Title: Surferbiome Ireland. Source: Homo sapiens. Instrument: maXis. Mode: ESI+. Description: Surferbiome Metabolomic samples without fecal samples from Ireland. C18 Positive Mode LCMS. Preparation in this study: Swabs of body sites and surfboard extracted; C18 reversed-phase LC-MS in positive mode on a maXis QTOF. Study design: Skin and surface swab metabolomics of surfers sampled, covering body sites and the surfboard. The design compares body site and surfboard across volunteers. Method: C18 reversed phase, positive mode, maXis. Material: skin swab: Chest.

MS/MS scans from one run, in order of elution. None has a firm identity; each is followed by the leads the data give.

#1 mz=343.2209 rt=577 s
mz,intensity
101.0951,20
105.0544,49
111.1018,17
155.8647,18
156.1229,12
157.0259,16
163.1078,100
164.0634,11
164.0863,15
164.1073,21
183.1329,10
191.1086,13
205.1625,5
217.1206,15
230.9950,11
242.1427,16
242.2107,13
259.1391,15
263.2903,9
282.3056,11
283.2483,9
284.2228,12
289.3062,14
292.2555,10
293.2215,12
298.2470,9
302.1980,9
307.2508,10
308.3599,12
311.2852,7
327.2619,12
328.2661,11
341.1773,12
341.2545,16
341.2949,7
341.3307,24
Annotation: By mass alone: 164.1073 C10H14NO+, 105.0544 C4H9O3+. No formula scored well. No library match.

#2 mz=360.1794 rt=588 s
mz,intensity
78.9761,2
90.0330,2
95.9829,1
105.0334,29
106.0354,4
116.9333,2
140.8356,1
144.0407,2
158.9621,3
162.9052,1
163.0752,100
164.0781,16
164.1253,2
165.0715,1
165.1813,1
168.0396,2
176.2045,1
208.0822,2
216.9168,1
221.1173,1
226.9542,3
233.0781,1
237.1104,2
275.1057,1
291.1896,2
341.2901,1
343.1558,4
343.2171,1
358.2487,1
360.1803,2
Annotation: Composition C20H26NO5+; not identified further. This scan alone may not settle the call. Confidence 0.94.
Peaks: 360.1803 C20H26NO5+ (precursor); 163.0752 C10H11O2+; 105.0334 C7H5O+

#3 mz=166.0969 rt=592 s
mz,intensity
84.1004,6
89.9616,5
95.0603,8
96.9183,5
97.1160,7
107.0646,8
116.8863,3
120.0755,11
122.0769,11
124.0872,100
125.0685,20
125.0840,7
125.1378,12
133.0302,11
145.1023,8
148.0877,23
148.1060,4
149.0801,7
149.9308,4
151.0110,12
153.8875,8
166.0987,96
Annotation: C8H12N3O+; most likely C8H11N3O as [M+H]+. No structure assigned. This scan alone may not settle the call. Confidence 0.80.
Ranked candidates for C8H11N3O [M+H]+: N-(2,5-dimethylpyrimidin-4-yl)acetamide, CC(=O)Nc1nc(C)ncc1C (in silico): 0.06; N-(2,6-dimethylpyrimidin-4-yl)acetamide, CC(=O)Nc1cc(C)nc(C)n1 (in silico): 0.04; N-(4,6-dimethylpyrimidin-2-yl)acetamide, CC(=O)Nc1nc(C)cc(C)n1: 0.04; other: 0.86
Peaks: 166.0987 C8H12N3O+ (precursor); 148.0877 C8H10N3+ loss of H2O; 124.0872 C6H10N3+ loss of C2H2O; 95.0603 C5H7N2+ loss of C3H5NO
